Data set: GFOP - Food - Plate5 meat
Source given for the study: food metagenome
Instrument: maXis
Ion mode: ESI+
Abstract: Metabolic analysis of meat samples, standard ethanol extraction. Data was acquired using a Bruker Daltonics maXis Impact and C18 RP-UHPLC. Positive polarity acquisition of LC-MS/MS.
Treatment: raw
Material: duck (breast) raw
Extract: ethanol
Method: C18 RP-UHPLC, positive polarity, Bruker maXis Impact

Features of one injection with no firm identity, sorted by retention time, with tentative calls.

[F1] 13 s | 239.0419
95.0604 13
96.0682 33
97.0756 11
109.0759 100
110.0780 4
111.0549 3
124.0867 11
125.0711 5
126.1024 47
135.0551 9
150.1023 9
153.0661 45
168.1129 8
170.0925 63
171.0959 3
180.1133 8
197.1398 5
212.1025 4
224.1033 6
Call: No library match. Formula: undetermined. Low-mass fragments fit 125.0711 C6H9N2O+, 97.0756 C5H9N2+, 95.0604 C5H7N2+.

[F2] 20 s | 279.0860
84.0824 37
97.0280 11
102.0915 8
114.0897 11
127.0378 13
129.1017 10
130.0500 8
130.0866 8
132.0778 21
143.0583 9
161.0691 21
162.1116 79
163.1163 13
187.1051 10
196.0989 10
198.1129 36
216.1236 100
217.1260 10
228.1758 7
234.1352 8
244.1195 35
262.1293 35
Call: Composition C10H16KN4O3+; not identified further. Another ion of the same compound would help confirm this.

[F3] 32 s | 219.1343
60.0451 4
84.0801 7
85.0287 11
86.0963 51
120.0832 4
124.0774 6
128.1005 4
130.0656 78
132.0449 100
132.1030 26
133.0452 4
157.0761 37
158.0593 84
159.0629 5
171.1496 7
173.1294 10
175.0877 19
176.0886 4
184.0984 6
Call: Composition C9H19N2O4+; not identified further. Some main peaks are unassigned, so the spectrum may be mixed.

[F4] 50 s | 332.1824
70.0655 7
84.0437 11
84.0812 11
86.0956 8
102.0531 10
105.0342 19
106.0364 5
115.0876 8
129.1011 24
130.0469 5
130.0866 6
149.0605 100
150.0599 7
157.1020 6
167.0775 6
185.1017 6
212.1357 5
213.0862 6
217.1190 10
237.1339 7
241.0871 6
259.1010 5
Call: Tentative composition C14H26N3O6+. This spectrum alone may not be enough to confirm it. Estimated probability 0.54.
Annotated peaks: 237.1339 = C10H21O6+ loss of C4H5N3; 217.1190 = C9H17N2O4+; 213.0862 = C9H13N2O4+; 157.1020 = C12H13+; 149.0605 = C9H9O2+; 130.0866 = C6H12NO2+; 105.0342 = C7H5O+; 86.0956 = C5H12N+; 84.0812 = C5H10N+; 84.0437 = C4H6NO+; 70.0655 = C4H8N+
Structure candidates for C14H25N3O6 [M+H]+, most likely first: Ile-Ala-Glu, CCC(C)C(N)C(=O)NC(C)C(=O)NC(CCC(=O)O)C(=O)O 12%; Ala-Ile-Glu, CCC(C)C(NC(=O)C(C)N)C(=O)NC(CCC(=O)O)C(=O)O 6%; something else 82%

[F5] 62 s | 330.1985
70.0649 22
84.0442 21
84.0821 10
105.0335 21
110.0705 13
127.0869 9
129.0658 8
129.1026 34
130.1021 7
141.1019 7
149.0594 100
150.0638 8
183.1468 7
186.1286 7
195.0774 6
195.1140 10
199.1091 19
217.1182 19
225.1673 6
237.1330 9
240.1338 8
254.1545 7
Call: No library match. Formula: undetermined. Low-mass fragments fit 129.1026 C6H13N2O+, 129.0658 C5H9N2O2+, 127.0869 C6H11N2O+, 84.0442 C4H6NO+, 70.0649 C4H8N+.

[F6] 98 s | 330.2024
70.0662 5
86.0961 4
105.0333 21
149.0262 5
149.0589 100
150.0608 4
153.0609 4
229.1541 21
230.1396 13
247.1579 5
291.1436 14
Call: Tentative composition C15H28N3O5+. This spectrum alone may not be enough to confirm it. Estimated probability 0.59.
Annotated peaks: 230.1396 = C11H20NO4+; 229.1541 = C11H21N2O3+; 149.0589 = C9H9O2+; 105.0333 = C7H5O+; 86.0961 = C5H12N+

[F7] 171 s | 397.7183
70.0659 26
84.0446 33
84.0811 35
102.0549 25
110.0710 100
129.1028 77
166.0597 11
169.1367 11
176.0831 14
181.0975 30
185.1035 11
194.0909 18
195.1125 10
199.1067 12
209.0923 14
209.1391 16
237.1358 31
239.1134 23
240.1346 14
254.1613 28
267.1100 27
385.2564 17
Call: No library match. Formula: undetermined. Low-mass fragments fit 129.1028 C6H13N2O+, 110.0710 C5H8N3+, 102.0549 C4H8NO2+, 84.0811 C5H10N+, 84.0446 C4H6NO+.

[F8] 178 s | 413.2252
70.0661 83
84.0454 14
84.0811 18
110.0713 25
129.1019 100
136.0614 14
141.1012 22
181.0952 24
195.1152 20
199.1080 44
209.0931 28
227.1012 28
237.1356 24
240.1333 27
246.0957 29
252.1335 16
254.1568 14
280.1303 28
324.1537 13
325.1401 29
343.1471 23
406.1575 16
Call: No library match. Formula: undetermined. Low-mass fragments fit 136.0614 C5H6N5+, 129.1019 C6H13N2O+, 110.0713 C5H8N3+, 84.0811 C5H10N+.

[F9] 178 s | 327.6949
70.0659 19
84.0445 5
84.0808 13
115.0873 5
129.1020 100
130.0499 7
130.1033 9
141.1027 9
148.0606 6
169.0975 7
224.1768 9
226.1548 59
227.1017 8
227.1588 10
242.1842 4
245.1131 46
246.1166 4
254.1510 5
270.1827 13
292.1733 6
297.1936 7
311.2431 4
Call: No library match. Formula: undetermined. Low-mass fragments fit 84.0808 C5H10N+, 84.0445 C4H6NO+.

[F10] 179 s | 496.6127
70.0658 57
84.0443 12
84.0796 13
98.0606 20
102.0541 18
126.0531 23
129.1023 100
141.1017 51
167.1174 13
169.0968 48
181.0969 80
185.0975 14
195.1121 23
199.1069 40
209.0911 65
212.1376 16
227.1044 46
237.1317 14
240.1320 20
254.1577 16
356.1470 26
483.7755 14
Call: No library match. Formula: undetermined. Low-mass fragments fit 129.1023 C6H13N2O+, 98.0606 C5H8NO+, 84.0443 C4H6NO+.

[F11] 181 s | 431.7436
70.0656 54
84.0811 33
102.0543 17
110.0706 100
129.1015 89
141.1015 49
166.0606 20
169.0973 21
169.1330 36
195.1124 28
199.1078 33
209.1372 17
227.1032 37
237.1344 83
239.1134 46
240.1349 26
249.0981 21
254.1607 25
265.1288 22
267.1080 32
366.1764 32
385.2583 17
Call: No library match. Formula: undetermined. Low-mass fragments fit 169.0973 C8H13N2O2+, 102.0543 C4H8NO2+, 84.0811 C5H10N+, 70.0656 C4H8N+.

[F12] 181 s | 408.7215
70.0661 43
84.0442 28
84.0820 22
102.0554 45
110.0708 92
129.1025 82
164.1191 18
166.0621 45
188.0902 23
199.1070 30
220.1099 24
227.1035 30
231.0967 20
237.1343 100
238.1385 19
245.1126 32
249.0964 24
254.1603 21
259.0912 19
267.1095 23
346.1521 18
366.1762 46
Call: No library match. Formula: undetermined. Low-mass fragments fit 129.1025 C6H13N2O+, 110.0708 C5H8N3+, 102.0554 C4H8NO2+, 84.0442 C4H6NO+.

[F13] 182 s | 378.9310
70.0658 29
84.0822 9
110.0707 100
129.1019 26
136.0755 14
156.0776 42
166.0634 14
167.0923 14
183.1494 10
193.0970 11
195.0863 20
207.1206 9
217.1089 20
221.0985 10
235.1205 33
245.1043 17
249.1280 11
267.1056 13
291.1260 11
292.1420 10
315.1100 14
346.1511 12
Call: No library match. Formula: undetermined. Low-mass fragments fit 136.0755 C8H10NO+, 129.1019 C6H13N2O+, 110.0707 C5H8N3+.

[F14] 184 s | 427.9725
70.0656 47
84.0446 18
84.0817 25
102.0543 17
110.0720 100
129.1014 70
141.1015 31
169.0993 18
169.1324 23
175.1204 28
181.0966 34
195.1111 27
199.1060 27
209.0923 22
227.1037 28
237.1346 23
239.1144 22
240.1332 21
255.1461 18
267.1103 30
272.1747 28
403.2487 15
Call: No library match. Formula: undetermined. Low-mass fragments fit 102.0543 C4H8NO2+, 84.0446 C4H6NO+, 70.0656 C4H8N+.

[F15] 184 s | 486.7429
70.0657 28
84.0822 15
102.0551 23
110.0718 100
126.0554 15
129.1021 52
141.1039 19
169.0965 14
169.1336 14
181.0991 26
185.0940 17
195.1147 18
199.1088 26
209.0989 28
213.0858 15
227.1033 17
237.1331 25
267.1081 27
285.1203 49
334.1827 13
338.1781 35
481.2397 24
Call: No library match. Formula: undetermined. Low-mass fragments fit 169.1336 C9H17N2O+, 129.1021 C6H13N2O+, 126.0554 C6H8NO2+, 102.0551 C4H8NO2+, 70.0657 C4H8N+.

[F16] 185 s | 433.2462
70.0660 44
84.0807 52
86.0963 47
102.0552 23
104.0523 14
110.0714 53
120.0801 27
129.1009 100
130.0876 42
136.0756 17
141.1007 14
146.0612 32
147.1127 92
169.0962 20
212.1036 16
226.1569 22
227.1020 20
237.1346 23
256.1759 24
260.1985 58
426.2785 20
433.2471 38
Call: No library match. Formula: undetermined. Low-mass fragments fit 147.1127 C6H15N2O2+, 136.0756 C8H10NO+, 110.0714 C5H8N3+, 102.0552 C4H8NO2+, 86.0963 C5H12N+, 84.0807 C5H10N+.

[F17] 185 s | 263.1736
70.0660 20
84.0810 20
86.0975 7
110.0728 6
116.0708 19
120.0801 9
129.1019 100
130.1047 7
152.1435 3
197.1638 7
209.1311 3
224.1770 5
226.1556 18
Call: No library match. Formula: undetermined. Low-mass fragments fit 129.1019 C6H13N2O+, 116.0708 C5H10NO2+, 84.0810 C5H10N+.

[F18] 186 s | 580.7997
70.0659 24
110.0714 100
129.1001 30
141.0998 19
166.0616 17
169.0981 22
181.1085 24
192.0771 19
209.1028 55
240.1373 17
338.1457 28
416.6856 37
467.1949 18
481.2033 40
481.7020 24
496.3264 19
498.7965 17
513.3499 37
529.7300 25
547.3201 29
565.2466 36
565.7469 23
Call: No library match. Formula: undetermined. Low-mass fragments fit 110.0714 C5H8N3+.

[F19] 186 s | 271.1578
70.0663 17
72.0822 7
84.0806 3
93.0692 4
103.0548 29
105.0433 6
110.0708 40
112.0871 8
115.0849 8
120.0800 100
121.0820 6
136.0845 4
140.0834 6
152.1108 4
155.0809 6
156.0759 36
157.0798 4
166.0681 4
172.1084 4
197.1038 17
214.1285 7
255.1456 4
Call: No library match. Formula: undetermined. Low-mass fragments fit 112.0871 C5H10N3+, 110.0708 C5H8N3+.

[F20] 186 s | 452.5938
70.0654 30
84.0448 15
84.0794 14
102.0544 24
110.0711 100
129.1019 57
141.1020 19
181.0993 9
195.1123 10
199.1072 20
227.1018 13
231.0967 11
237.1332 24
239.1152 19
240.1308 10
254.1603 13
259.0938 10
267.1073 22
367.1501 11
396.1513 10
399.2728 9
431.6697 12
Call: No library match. Formula: undetermined. Low-mass fragments fit 141.1020 C7H13N2O+, 129.1019 C6H13N2O+, 110.0711 C5H8N3+, 102.0544 C4H8NO2+, 84.0448 C4H6NO+, 70.0654 C4H8N+.

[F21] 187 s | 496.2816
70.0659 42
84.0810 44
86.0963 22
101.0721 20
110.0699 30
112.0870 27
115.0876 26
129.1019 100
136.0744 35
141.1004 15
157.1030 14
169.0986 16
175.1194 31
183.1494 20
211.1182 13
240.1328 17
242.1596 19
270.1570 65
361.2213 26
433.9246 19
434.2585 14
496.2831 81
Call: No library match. Formula: undetermined. Low-mass fragments fit 129.1019 C6H13N2O+, 112.0870 C5H10N3+, 86.0963 C5H12N+, 84.0810 C5H10N+.

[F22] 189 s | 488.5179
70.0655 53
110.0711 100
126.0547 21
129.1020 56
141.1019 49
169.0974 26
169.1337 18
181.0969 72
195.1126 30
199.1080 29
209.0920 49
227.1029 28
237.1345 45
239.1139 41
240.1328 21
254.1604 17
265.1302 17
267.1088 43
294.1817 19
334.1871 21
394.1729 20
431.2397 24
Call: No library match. Formula: undetermined. Low-mass fragments fit 169.1337 C9H17N2O+, 169.0974 C8H13N2O2+, 141.1019 C7H13N2O+, 129.1020 C6H13N2O+, 126.0547 C6H8NO2+, 110.0711 C5H8N3+, 70.0655 C4H8N+.
